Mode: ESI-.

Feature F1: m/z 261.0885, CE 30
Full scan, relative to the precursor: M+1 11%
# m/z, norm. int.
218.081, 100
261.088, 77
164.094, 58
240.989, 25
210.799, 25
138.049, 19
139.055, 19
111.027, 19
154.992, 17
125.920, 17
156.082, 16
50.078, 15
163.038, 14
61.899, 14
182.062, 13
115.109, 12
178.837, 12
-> Ion formula probably C13H13N2O4-. RT 213 s.

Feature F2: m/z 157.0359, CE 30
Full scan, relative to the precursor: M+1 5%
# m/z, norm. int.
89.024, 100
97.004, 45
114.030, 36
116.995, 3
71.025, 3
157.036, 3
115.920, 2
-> [M-H]- of C4H6N4O3; a weak lead is Allantoin, NC(=O)NC1N=C(O)N=C1O or something close to it. RT 216 s.
Candidates for C4H6N4O3 [M-H]-, with the chance of each: 0.49 Allantoin, NC(=O)NC1N=C(O)N=C1O | 0.51 not listed
Fragment ions: 157.036 precursor | 114.030 C3H4N3O2- | 97.004 C3HN2O2-

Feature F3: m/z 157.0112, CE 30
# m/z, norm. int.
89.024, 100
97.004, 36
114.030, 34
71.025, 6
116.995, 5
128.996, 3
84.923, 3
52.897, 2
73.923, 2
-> Formula: undetermined. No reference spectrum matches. The spectrum may be mixed. RT 220 s.

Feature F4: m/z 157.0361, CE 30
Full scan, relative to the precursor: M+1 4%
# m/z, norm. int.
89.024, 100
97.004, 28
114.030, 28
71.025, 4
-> [M-H]- of C4H6N4O3; a weak lead is Allantoin, NC(=O)NC1N=C(O)N=C1O or something close to it. RT 220 s.
Candidates for C4H6N4O3 [M-H]-, with the chance of each: 0.49 Allantoin, NC(=O)NC1N=C(O)N=C1O | 0.51 not listed
Fragment ions: 114.030 C3H4N3O2- | 97.004 C3HN2O2-

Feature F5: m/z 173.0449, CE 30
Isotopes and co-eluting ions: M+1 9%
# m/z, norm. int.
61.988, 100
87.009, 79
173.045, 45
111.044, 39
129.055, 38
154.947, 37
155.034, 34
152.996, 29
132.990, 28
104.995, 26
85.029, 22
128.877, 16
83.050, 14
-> The ion is C7H9O5-. RT 223 s.

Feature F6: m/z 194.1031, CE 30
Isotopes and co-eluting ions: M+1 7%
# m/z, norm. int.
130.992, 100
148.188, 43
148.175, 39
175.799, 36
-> Ion formula probably C7H16NO5-. Some main peaks are unassigned, so the spectrum may be mixed. RT 225 s.

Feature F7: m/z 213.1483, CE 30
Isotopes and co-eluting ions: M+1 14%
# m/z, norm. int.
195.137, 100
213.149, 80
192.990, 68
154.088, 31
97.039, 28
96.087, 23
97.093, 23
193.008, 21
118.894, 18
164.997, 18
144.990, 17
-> Losses from the precursor: H2O to 195.137. Formula: undetermined. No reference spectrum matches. RT 230 s.

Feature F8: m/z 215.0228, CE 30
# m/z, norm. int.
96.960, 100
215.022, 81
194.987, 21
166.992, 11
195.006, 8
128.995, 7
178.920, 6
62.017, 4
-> Likely formula C5H12O7S ([M-H]-, ion C5H11O7S-). RT 231 s.
Candidates for C5H12O7S [M-H]-, with the chance of each: 0.07 [3-hydroxy-2,2-bis(hydroxymethyl)propyl] hydrogen sulfate, O=S(=O)(O)OCC(CO)(CO)CO (in silico) | 0.03 CC(O)C(O)C(O)COS(=O)(=O)O (in silico) | 0.90 not listed
Fragment ions: 215.022 precursor | 96.960 HO4S-

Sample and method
Acquired on: Thermo Q Exactive HF hybrid Orbitrap
Sample metadata: run type: pooled QC; chromatography: HILIC; XBridge BEH Amide (100 x 2.1mm,2.5um); material: HEK cells
Study: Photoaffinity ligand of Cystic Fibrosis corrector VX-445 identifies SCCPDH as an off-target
